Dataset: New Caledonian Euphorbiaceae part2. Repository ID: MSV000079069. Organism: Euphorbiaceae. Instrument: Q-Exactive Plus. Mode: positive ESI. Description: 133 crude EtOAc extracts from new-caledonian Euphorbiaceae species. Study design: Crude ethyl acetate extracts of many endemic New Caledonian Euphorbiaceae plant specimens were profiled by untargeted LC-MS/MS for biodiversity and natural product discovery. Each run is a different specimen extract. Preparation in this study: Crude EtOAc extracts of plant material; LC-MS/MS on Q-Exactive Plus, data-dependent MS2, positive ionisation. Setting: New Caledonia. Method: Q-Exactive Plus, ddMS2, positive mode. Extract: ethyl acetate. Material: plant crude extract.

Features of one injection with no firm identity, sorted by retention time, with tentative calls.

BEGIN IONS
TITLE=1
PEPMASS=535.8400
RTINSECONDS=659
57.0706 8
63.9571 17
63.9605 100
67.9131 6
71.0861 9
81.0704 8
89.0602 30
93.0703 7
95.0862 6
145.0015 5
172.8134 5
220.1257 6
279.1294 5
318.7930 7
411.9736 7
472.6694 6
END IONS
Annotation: Reads as inorganic or metal-containing ion.

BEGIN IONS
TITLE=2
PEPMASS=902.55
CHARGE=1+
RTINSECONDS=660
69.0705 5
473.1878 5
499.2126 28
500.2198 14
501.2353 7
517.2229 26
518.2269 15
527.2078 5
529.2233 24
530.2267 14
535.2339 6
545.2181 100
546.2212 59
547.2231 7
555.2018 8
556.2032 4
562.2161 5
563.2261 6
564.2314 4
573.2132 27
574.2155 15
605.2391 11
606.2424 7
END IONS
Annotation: C55H73N4O7+; most likely C55H72N4O7 as [M+H]+. No structure assigned. The selected precursor is its M+1 isotope peak.

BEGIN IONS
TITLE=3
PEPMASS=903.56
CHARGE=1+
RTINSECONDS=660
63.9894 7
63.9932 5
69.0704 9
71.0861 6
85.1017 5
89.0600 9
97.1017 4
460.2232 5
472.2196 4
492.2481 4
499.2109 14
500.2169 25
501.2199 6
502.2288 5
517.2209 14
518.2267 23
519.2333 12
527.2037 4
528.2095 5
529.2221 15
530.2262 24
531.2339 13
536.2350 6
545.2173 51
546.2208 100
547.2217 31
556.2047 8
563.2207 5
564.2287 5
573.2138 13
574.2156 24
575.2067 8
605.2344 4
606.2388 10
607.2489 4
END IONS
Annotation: By mass alone: 89.0600 C4H9O2+, 71.0861 C5H11+, 69.0704 C5H9+.

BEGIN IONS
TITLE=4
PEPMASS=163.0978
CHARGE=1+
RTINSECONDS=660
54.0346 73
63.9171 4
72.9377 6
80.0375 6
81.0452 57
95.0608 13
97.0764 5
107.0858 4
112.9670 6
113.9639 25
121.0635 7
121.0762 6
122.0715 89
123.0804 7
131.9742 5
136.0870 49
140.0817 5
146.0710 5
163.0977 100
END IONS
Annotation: By mass alone: 136.0870 C7H10N3+, 123.0804 C8H11O+, 122.0715 C6H8N3+, 121.0762 C7H9N2+, 97.0764 C5H9N2+, 95.0608 C5H7N2+, 81.0452 C4H5N2+.

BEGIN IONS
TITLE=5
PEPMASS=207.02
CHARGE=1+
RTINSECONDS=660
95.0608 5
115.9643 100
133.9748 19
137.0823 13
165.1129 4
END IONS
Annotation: Not annotated.
